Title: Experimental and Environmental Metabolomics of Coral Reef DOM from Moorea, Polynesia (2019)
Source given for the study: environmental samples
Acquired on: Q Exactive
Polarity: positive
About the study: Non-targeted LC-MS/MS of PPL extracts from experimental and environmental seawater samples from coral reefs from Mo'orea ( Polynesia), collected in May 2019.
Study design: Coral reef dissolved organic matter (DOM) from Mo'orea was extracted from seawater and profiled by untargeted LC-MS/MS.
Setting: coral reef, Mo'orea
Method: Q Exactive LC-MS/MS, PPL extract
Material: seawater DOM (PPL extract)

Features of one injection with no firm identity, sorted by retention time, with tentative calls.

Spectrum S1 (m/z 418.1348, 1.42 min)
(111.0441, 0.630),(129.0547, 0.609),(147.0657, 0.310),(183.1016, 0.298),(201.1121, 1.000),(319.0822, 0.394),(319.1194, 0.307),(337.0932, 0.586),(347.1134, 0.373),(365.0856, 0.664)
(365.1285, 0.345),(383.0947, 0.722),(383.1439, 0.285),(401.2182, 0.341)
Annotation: Likely formula C17H20O11 ([M+NH4]+, ion C17H24NO11+).

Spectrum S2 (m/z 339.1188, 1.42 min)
(152.0715, 0.099) C8H10NO2+,(232.0975, 0.124) C13H14NO3+,(275.1029, 0.172) C14H15N2O4+ (loss of CH2O2 + H2O),(277.1198, 0.147),(279.0978, 0.102) C13H15N2O5+ (loss of C2H4O2),(293.1143, 0.250) C14H17N2O5+ (loss of CH2O2),(303.0969, 0.163) C15H15N2O5+ (loss of 2 H2O),(303.1301, 0.124),(304.1215, 0.114),(321.1096, 0.617)
(321.1449, 0.351),(322.0923, 0.265) C15H16NO7+ (loss of NH3),(322.1349, 0.235),(339.1193, 1.000) C15H19N2O7+ precursor
Annotation: Composition C15H19N2O7+; not identified further. Estimated probability 0.95.

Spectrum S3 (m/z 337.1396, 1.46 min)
(85.0285, 0.035) C4H5O2+,(95.0492, 0.034) C6H7O+,(110.0601, 0.038) C6H8NO+,(273.1207, 0.049) C12H19NO6+•,(275.1386, 0.053) C15H19N2O3+ (loss of CH2O3),(277.1190, 0.041) C14H17N2O4+ (loss of C2H4O2),(291.0955, 0.036),(291.1331, 0.052),(301.1165, 0.077),(319.0923, 0.090)
(319.1290, 0.268) C16H19N2O5+ (loss of H2O),(319.1633, 0.046),(320.1189, 0.060),(337.1402, 1.000) C16H21N2O6+ precursor
Annotation: Likely formula C16H20N2O6 ([M+H]+, ion C16H21N2O6+). Estimated probability 0.75.

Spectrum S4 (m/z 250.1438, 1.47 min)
(98.0601, 0.021) C5H8NO+,(126.0551, 0.031) C6H8NO2+,(138.0550, 0.025) C7H8NO2+,(140.0709, 0.020) C7H10NO2+,(141.0549, 0.021) C7H9O3+,(154.0863, 0.024) C8H12NO2+ (loss of C6H8O),(190.1219, 0.020) C12H16NO+ (loss of C2H4O2),(204.1019, 0.032) C12H14NO2+ (loss of C2H6O),(204.1377, 0.019) C13H18NO+ (loss of CH2O2),(218.1015, 0.022)
(232.0608, 0.018),(232.0972, 0.082),(232.1348, 0.060),(250.1442, 1.000) C14H20NO3+ precursor
Annotation: Tentative composition C14H20NO3+. Estimated probability 0.86.

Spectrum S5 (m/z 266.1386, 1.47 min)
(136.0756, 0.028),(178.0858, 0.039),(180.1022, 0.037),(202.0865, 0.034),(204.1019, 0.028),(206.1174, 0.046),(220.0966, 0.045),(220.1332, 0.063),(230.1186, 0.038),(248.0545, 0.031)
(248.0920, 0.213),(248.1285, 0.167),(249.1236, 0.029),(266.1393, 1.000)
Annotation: Likely calcium adduct ion: CaC11H25NO2Na+. Estimated probability 0.70.

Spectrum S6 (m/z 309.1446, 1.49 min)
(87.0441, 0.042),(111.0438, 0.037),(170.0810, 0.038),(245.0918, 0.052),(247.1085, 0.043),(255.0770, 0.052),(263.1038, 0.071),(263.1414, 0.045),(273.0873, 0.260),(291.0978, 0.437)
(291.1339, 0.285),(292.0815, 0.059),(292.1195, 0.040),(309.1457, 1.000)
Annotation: Composition C15H21N2O5+; not identified further. A better scan would help confirm this.

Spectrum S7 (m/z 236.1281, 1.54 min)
(88.0758, 0.033) C4H10NO+,(111.0443, 0.018) C6H7O2+,(126.0550, 0.016) C6H8NO2+,(132.1020, 0.024) C6H14NO2+,(141.0546, 0.020) C7H9O3+ (loss of C6H9N),(146.0812, 0.029) C6H12NO3+ (loss of C7H6),(176.1062, 0.027) C11H14NO+ (loss of C2H4O2),(190.0861, 0.030) C11H12NO2+ (loss of C2H6O),(190.1219, 0.031) C12H16NO+ (loss of CH2O2),(192.1018, 0.014) C11H14NO2+ (loss of C2H4O)
(218.0830, 0.037),(218.1180, 0.096) C13H16NO2+ (loss of H2O),(218.1547, 0.014),(236.1285, 1.000) C13H18NO3+ precursor
Annotation: Likely formula C13H17NO3 ([M+H]+, ion C13H18NO3+). Estimated probability 0.87.

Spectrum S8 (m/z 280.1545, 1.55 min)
(111.0441, 0.015) C6H7O2+,(139.0393, 0.014) C7H7O3+,(206.1185, 0.013) C12H16NO2+ (loss of C3H6O2),(216.1020, 0.026) C13H14NO2+ (loss of C2H8O2),(220.1336, 0.016) C13H18NO2+ (loss of C2H4O2),(234.1105, 0.022),(234.1490, 0.022) C14H20NO2+ (loss of CH2O2),(244.0968, 0.013),(252.1243, 0.014),(262.0689, 0.019)
(262.1064, 0.072),(262.1451, 0.035),(263.1032, 0.017),(280.1552, 1.000) C15H22NO4+ precursor
Annotation: Composition C15H22NO4+; not identified further. Estimated probability 0.95.

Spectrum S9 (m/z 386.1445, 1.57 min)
(85.0285, 0.355) C4H5O2+,(87.0442, 0.317) C4H7O2+,(97.0286, 0.274) C5H5O2+,(99.0441, 0.398) C5H7O2+,(111.0443, 0.327) C6H7O2+,(287.0919, 0.374) C16H15O5+ (loss of CH9NO4),(305.1026, 0.595) C16H17O6+ (loss of CH7NO3),(315.0864, 0.257) C17H15O6+ (loss of H9NO3),(323.1158, 0.380),(333.0979, 0.647) C17H17O7+ (loss of 2 H2O + NH3)
(333.1346, 0.245),(351.0706, 0.303),(351.1093, 1.000),(369.1187, 0.630) C17H21O9+ (loss of NH3)
Annotation: Likely formula C17H20O9 ([M+NH4]+, ion C17H24NO9+). Estimated probability 0.97.

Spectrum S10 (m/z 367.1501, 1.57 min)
(229.0983, 0.074),(230.0815, 0.154) C13H12NO3+,(247.1059, 0.077),(275.1018, 0.074),(303.0953, 0.084),(303.1316, 0.099) C13H21NO7+•,(321.1069, 0.205),(331.0888, 0.094),(331.1276, 0.145),(332.1136, 0.134) C17H18NO6+ (loss of H2O + NH3)
(349.1019, 0.340),(349.1398, 0.357) C17H21N2O6+ (loss of H2O),(350.1291, 0.251),(367.1512, 1.000) C17H23N2O7+ precursor
Annotation: [M+H]+ of C17H22N2O7; best candidate, uncertain: Tryptophan 2-C-mannoside, NC(Cc1c(C2OC(CO)C(O)C(O)C2O)[nH]c2ccccc12)C(=O)O. A better scan would help confirm this. Estimated probability 0.56.
Chance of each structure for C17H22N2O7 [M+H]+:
- Tryptophan 2-C-mannoside, NC(Cc1c(C2OC(CO)C(O)C(O)C2O)[nH]c2ccccc12)C(=O)O: 56%
- O=C(O)C1Cc2c([nH]c3ccccc23)C(C(O)C(O)C(O)C(O)CO)N1: 9%
- 1-beta-D-Glucopyranosyl-L-tryptophan, NC(Cc1cn(C2OC(CO)C(O)C(O)C2O)c2ccccc12)C(=O)O: 5%
- none of these: 30%

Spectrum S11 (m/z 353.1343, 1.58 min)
(99.0442, 0.081) C5H7O2+,(289.1163, 0.149) C12H19NO7+•,(291.1364, 0.101),(293.1143, 0.105) C14H17N2O5+ (loss of C2H4O2),(307.1287, 0.175) C15H19N2O5+ (loss of CH2O2),(308.1174, 0.085),(317.1124, 0.231) C16H17N2O5+ (loss of 2 H2O),(318.0964, 0.132) C16H16NO6+ (loss of H2O + NH3),(335.0855, 0.110),(335.1236, 0.545) C16H19N2O6+ (loss of H2O)
(335.1603, 0.145),(336.1101, 0.206),(336.1531, 0.100),(353.1340, 1.000) C16H21N2O7+ precursor
Annotation: Tentative composition C16H21N2O7+. Estimated probability 0.60.

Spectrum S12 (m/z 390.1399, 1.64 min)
(135.0438, 0.090) C8H7O2+,(152.0707, 0.172) C8H10NO2+,(153.0548, 0.349) C8H9O3+,(194.0810, 0.089) C10H12NO3+,(239.1030, 0.171),(291.0864, 0.137) C15H15O6+ (loss of CH9NO4),(299.1241, 1.000),(309.0969, 0.178) C15H17O7+ (loss of CH7NO3),(319.0813, 0.091) C16H15O7+ (loss of H9NO3),(327.1085, 0.095) C15H19O8+ (loss of CH5NO2)
(337.0917, 0.199) C16H17O8+ (loss of 2 H2O + NH3),(337.1283, 0.098),(355.1024, 0.244) C16H19O9+ (loss of H2O + NH3),(358.1610, 0.100)
Annotation: Likely formula C16H20O10 ([M+NH4]+, ion C16H24NO10+). Estimated probability 0.89.

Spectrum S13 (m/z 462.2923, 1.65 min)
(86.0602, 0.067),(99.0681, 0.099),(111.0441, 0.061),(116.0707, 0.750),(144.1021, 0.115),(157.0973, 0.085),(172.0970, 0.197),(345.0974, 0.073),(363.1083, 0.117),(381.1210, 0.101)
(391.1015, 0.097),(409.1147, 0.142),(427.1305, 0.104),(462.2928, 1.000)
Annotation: Low-mass fragments fit 172.0970 C8H14NO3+, 157.0973 C7H13N2O2+, 144.1021 C7H14NO2+, 116.0707 C5H10NO2+, 111.0441 C6H7O2+, 86.0602 C4H8NO+. No formula scored well. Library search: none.

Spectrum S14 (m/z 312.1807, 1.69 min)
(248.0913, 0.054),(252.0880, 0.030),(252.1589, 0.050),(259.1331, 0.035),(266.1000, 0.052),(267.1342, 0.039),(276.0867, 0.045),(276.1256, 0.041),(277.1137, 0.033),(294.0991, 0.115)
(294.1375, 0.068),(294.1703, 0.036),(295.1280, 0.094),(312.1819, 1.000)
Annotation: Tentative composition C16H26NO5+. This ion alone may not settle the call.

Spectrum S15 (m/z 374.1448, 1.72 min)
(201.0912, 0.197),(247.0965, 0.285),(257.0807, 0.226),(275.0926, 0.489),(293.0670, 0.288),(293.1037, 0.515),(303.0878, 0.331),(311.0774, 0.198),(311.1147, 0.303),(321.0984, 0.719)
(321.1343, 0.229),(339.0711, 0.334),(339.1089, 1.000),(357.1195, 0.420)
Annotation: Likely formula C16H20O9 ([M+NH4]+, ion C16H24NO9+).

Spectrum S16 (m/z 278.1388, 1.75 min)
(125.0596, 0.031) C7H9O2+,(142.0866, 0.021) C7H12NO2+,(158.0809, 0.024) C7H12NO3+,(179.0703, 0.021) C10H11O3+ (loss of C5H9NO),(184.0969, 0.020) C9H14NO3+ (loss of C6H6O),(197.0806, 0.020) C10H13O4+ (loss of C5H7N),(216.1388, 0.020) C14H18NO+ (loss of CH2O3),(225.0766, 0.032),(232.0974, 0.023) C13H14NO3+ (loss of C2H6O),(232.1334, 0.035) C14H18NO2+ (loss of CH2O2)
(243.0863, 0.037),(260.0925, 0.086),(260.1290, 0.075) C15H18NO3+ (loss of H2O),(278.1397, 1.000) C15H20NO4+ precursor
Annotation: Tentative composition C15H20NO4+. Estimated probability 0.86.

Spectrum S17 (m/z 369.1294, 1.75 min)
(215.1074, 0.179) C14H15O2+,(287.0939, 0.177),(305.1106, 0.360) C12H19NO8+•,(306.0995, 0.186),(309.1084, 0.170) C14H17N2O6+ (loss of C2H4O2),(323.1246, 0.290) C15H19N2O6+ (loss of CH2O2),(333.1053, 0.394),(334.0925, 0.338) C16H16NO7+ (loss of H2O + NH3),(334.1315, 0.209),(351.1190, 1.000) C16H19N2O7+ (loss of H2O)
(351.1576, 0.265),(352.1003, 0.438),(352.1506, 0.242),(369.1280, 0.758) C16H21N2O8+ precursor
Annotation: Tentative composition C16H21N2O8+. A better scan would help confirm this. Estimated probability 0.81.

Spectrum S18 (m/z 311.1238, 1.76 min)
(122.0714, 0.212),(123.0796, 0.142) C8H11O+,(136.0759, 0.323) C8H10NO+,(153.1023, 0.199) C8H13N2O+,(247.1069, 0.135) C13H15N2O3+ (loss of CH2O2 + H2O),(248.0918, 0.125) C13H14NO4+ (loss of CH5NO2),(265.1181, 0.216) C13H17N2O4+ (loss of CH2O2),(275.1026, 0.185) C14H15N2O4+ (loss of 2 H2O),(275.1371, 0.120),(293.1133, 0.657) C14H17N2O5+ (loss of H2O)
(293.1577, 0.425),(294.0986, 0.276),(294.1361, 0.128),(311.1242, 1.000) C14H19N2O6+ precursor
Annotation: Likely formula C14H18N2O6 ([M+H]+, ion C14H19N2O6+). Estimated probability 0.73.

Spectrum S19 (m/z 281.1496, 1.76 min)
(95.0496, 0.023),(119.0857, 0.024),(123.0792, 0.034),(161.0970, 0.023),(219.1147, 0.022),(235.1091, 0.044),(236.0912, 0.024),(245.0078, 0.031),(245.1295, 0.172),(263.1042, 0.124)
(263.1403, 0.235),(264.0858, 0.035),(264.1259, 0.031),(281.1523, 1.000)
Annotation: Neutral losses: 2 H2O to 245.1295, C2H7N to 236.0912. Low-mass fragments fit 119.0857 C9H11+, 95.0496 C6H7O+. No formula scored well. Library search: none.

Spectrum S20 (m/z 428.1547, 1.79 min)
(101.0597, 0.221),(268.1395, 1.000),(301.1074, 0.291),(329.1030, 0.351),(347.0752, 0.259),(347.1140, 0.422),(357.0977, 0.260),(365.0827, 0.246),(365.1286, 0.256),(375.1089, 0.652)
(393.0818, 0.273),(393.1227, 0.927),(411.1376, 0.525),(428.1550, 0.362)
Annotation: Likely formula C19H22O10 ([M+NH4]+, ion C19H26NO10+).

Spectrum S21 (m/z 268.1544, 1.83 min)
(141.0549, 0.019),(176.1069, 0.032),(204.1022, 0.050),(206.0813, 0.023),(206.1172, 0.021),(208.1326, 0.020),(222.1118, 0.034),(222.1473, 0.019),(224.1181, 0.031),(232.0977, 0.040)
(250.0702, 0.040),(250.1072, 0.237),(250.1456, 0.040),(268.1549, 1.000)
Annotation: Composition C14H22NO4+; not identified further.

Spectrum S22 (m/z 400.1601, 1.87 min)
(99.0440, 0.367) C5H7O2+,(111.0444, 0.310) C6H7O2+,(127.0392, 0.321) C6H7O3+,(301.1073, 0.655) C17H17O5+ (loss of CH9NO4),(319.0817, 0.578) C16H15O7+ (loss of C2H11NO2),(319.1185, 0.563) C17H19O6+ (loss of CH7NO3),(337.0922, 0.458) C16H17O8+ (loss of C2H9NO),(347.0756, 0.450),(347.1136, 0.909) C18H19O7+ (loss of 2 H2O + NH3),(365.0870, 0.882)
(365.1248, 1.000),(382.1107, 0.329),(383.0999, 0.663),(383.1365, 0.462)
Annotation: Composition C18H26NO9+; not identified further. Estimated probability 1.00.

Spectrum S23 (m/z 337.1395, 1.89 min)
(95.0495, 0.046) C6H7O+,(99.0442, 0.035) C5H7O2+,(111.0439, 0.049) C6H7O2+,(273.1213, 0.047) C12H19NO6+•,(275.1390, 0.050) C15H19N2O3+ (loss of CH2O3),(277.1187, 0.040) C14H17N2O4+ (loss of C2H4O2),(291.0964, 0.050),(291.1329, 0.062),(301.1173, 0.074),(319.0920, 0.089)
(319.1289, 0.305) C16H19N2O5+ (loss of H2O),(319.1654, 0.069),(320.1137, 0.073) C16H18NO6+ (loss of NH3),(337.1400, 1.000) C16H21N2O6+ precursor
Annotation: Composition C16H21N2O6+; not identified further. A better scan would help confirm this. Estimated probability 0.96.

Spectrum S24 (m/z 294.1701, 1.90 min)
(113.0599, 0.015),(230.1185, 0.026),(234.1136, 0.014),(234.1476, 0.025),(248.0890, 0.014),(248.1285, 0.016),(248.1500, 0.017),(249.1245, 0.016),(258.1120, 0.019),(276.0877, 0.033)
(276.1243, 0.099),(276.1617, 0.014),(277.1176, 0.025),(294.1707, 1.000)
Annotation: Tentative composition C16H24NO4+.

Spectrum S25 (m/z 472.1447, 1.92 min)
(87.0441, 0.301) C4H7O2+,(97.0285, 0.655) C5H5O2+,(111.0441, 0.331) C6H7O2+,(115.0390, 0.822) C5H7O3+,(327.0861, 0.302) C18H15O6+,(345.0948, 0.324),(373.0895, 0.468),(391.0992, 0.671),(401.0781, 0.348),(409.1126, 0.423) C19H21O10+ (loss of CH5NO2)
(419.0896, 0.706),(419.1489, 0.347),(437.1053, 1.000),(455.1116, 0.308)
Annotation: Likely formula C20H22O12 ([M+NH4]+, ion C20H26NO12+). Estimated probability 0.96.

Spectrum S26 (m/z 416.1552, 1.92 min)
(99.0441, 0.360) C5H7O2+,(141.0550, 0.379) C7H9O3+,(155.0703, 0.325) C8H11O3+,(159.0659, 0.411) C7H11O4+,(271.0974, 0.319) C16H15O4+,(289.1081, 0.366) C16H17O5+,(317.1033, 0.616),(335.0773, 0.397) C16H15O8+ (loss of C2H11NO2),(335.1143, 0.525),(345.0979, 0.455) C18H17O7+ (loss of H9NO3)
(363.1091, 0.879),(381.0817, 0.382),(381.1203, 1.000),(399.1351, 0.383)
Annotation: Likely formula C18H22O10 ([M+NH4]+, ion C18H26NO10+). Estimated probability 0.95.

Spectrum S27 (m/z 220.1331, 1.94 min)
(83.0492, 0.011) C5H7O+,(90.0551, 0.029) C3H8NO2+,(110.0602, 0.015) C6H8NO+,(111.0442, 0.017) C6H7O2+,(128.0705, 0.019) C6H10NO2+ (loss of C7H8),(170.0808, 0.020),(174.0911, 0.025) C11H12NO+ (loss of C2H6O),(174.1272, 0.024) C12H16N+ (loss of CH2O2),(188.0919, 0.020),(192.0999, 0.013)
(202.0867, 0.026),(202.1062, 0.013),(202.1228, 0.059) C13H16NO+ (loss of H2O),(220.1334, 1.000) C13H18NO2+ precursor
Annotation: Likely formula C13H17NO2 ([M+H]+, ion C13H18NO2+). Estimated probability 0.75.

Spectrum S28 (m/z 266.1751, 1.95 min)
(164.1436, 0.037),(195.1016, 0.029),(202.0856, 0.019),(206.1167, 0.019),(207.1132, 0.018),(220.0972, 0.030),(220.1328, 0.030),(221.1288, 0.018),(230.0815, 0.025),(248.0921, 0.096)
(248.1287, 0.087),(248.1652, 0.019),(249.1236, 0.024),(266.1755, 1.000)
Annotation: Tentative composition C15H24NO3+.

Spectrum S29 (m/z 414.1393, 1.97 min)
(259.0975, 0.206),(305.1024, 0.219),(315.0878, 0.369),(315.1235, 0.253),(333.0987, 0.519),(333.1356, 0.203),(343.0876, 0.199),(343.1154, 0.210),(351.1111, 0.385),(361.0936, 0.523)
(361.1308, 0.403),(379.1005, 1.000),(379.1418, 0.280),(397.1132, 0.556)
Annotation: Likely formula C18H20O10 ([M+NH4]+, ion C18H24NO10+).
